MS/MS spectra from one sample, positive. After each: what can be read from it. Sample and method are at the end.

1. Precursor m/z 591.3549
data = [(86.102,322),(116.076,402),(130.072,296),(147.121,237),(188.149,3127),(189.152,378),(199.153,179),(222.132,5454),(223.135,1081),(229.159,552,"C16H21O+"),(250.121,274),(335.215,9999,"C22H27N2O+"),(336.219,2761),(337.220,347),(343.172,329),(363.210,4174,"C23H27N2O2+"),(364.215,1131),(365.216,261),(476.292,1005,"C29H38N3O3+"),(477.295,216),(503.323,223),(503.818,266),(587.815,323),(588.317,313),(588.399,198),(588.822,179),(589.360,335),(589.825,3686)]
Identity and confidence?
Best ion formula, uncertain: C34H47N4O5+. Retention 6.4 min.

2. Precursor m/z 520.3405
data = [(86.103,507),(104.113,2607),(105.118,184),(123.121,148),(125.005,525),(143.015,169),(147.123,148),(184.078,9999,"C12H10NO+"),(185.083,763),(258.111,285),(337.276,372),(413.241,372),(431.249,1628),(432.253,334),(449.260,4128),(450.267,1009,"C21H41NO7P+ (loss of C5H10)"),(453.250,208),(467.268,1886),(468.273,495),(473.295,247),(483.312,336),(483.806,245),(491.300,188),(502.329,379),(517.347,1405),(518.298,178),(518.355,608),(520.340,2101,"precursor")]
What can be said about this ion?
Ion C26H51NO7P+, likely [M+H]+ of C26H50NO7P; structure open. Class: Glycerophospholipids. This scan alone may not settle the call. Retention 6.5 min.

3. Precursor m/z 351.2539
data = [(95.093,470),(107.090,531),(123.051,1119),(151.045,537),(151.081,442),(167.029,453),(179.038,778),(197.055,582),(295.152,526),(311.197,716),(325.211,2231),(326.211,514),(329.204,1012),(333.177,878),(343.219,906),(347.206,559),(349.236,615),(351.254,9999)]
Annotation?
Ion formula C19H36NaO4+; adduct and structure open. This ion alone may not settle the call. Retention 6.6 min.

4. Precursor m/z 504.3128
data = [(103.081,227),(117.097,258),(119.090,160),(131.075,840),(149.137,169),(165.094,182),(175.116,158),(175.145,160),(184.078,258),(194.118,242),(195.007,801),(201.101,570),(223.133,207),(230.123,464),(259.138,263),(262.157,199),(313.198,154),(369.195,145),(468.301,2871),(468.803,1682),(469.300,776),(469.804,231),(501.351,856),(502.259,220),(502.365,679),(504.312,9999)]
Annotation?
Best ion formula, uncertain: C25H47NO7P+. May be an in-source fragment. Retention 6.6 min.

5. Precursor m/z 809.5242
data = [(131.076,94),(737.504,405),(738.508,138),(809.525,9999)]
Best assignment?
Best ion formula, uncertain: C39H78NaO15+. This ion alone may not settle the call. Retention 6.6 min.

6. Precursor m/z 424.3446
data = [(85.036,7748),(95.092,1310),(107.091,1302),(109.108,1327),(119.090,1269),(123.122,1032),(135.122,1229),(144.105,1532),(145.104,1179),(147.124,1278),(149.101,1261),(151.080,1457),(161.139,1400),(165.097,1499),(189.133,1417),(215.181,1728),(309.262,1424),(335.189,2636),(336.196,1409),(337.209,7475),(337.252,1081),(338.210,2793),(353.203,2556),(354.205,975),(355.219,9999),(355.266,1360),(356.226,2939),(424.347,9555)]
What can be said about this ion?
Best ion formula, uncertain: C25H46NO4+. This scan alone may not settle the call. Much of the strong signal is not assigned to this ion. Retention 6.7 min.

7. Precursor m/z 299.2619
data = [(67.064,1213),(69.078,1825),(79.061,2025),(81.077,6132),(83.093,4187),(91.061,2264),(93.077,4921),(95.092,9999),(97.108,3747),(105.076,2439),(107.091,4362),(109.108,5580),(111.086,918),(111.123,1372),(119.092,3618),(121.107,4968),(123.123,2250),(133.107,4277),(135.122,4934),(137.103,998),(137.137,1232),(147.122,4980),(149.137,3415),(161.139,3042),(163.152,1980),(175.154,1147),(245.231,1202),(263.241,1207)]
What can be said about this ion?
Ion formula C18H35O3+; adduct and structure open. This ion alone may not settle the call. Much of the strong signal is not assigned to this ion. Retention 6.8 min.

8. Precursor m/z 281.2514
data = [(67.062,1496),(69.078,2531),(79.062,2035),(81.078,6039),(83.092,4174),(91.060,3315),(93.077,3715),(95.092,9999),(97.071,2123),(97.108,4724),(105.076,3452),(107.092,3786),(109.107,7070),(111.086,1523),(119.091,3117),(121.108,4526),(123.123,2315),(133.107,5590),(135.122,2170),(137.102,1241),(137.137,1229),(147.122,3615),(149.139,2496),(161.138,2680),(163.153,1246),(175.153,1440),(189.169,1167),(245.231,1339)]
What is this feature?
Ion formula C18H33O2+; adduct and structure open. Much of the strong signal is not assigned to this ion. Retention 6.8 min.

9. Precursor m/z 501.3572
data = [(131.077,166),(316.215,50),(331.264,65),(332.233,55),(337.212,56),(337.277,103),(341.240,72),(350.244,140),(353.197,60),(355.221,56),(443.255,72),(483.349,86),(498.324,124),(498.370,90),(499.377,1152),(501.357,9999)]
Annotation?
Best ion formula, uncertain: C29H50NaO5+. This ion alone may not settle the call. Retention 6.8 min.

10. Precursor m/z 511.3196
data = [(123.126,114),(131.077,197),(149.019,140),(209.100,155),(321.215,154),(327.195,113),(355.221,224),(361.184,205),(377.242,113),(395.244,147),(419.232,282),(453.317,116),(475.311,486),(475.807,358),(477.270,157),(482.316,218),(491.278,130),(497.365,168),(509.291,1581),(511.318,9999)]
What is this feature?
Best ion formula, uncertain: C26H49NaO6P+. This ion alone may not settle the call. Retention 6.9 min.

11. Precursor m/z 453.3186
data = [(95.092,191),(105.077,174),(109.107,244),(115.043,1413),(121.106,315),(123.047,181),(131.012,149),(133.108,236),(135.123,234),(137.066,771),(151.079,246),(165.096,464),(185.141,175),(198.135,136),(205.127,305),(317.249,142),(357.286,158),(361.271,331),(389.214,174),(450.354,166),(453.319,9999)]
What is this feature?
Ion formula C24H46NaO6+; adduct and structure open. This scan alone may not settle the call. Retention 6.9 min.

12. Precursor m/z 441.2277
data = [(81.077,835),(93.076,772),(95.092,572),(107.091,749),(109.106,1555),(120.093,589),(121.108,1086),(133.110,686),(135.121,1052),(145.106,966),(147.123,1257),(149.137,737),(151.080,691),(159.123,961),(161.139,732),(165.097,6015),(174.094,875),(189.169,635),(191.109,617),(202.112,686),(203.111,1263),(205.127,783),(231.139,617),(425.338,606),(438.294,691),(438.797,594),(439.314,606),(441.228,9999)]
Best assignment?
Ion formula C24H34NaO6+; adduct and structure open. This scan alone may not settle the call. Much of the strong signal is not assigned to this ion. Retention 7.0 min.

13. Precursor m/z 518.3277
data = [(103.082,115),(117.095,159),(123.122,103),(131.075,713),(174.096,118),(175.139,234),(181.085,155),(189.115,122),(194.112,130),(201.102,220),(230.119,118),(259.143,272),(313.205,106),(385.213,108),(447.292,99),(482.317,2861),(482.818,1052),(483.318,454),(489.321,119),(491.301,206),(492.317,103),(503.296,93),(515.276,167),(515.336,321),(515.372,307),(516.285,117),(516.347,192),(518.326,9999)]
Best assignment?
Best ion formula, uncertain: C26H49NO7P+. This scan alone may not settle the call. Retention 7.0 min.

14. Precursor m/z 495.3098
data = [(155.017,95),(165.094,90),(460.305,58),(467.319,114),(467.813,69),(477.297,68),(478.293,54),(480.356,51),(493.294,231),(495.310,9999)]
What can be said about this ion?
Best ion formula, uncertain: C24H48O8P+. This scan alone may not settle the call. Retention 7.2 min.

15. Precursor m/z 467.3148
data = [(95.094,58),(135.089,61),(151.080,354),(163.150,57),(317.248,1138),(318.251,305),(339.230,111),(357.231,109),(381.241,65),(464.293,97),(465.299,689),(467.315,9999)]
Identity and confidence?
Best ion formula, uncertain: C28H44NaO4+. This scan alone may not settle the call. Retention 7.2 min.

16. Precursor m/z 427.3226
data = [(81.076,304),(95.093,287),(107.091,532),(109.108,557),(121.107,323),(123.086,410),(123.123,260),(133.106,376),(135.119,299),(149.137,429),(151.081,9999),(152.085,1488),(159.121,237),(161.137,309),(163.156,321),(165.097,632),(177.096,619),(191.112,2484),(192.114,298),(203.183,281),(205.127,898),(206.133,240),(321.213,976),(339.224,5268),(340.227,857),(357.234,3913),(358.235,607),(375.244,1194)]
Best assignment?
Ion C28H43O3+, likely [M+H]+ of C28H42O3; structure open. Much of the strong signal is not assigned to this ion. Retention 7.3 min.

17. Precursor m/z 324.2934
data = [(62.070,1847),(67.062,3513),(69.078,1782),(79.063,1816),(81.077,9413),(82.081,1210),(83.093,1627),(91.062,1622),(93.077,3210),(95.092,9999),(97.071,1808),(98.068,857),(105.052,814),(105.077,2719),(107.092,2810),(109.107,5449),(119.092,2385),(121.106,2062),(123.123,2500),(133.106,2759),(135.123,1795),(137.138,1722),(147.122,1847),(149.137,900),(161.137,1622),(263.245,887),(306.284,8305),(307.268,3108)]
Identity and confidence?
Best ion formula, uncertain: C20H38NO2+. This scan alone may not settle the call. Much of the strong signal is not assigned to this ion. Retention 7.3 min.

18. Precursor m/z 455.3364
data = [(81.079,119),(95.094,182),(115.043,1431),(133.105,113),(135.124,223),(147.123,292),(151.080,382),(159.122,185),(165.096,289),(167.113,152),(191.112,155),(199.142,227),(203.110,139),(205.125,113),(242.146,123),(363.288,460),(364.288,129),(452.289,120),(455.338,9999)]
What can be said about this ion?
Best ion formula, uncertain: C24H48NaO6+. This scan alone may not settle the call. Retention 7.3 min.

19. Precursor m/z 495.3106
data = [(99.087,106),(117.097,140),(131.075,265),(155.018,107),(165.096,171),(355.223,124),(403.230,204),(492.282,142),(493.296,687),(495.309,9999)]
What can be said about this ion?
Best ion formula, uncertain: C24H48O8P+. This scan alone may not settle the call. Retention 7.4 min.

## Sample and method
Species: Mus musculus
Instrument: impact
Preparation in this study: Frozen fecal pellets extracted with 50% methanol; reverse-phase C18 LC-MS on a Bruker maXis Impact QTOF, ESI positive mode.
Run details: latitude and longitude as deposited: 32.84 N, 117.26 W; extract: 50% methanol; treatment: Trypanosoma cruzi infection (CL+Luc); time: day 3 post-infection; method: LC-MS C18 positive ESI, maXis Impact; health: Chagas disease (infected); material: feces; infection phase: post
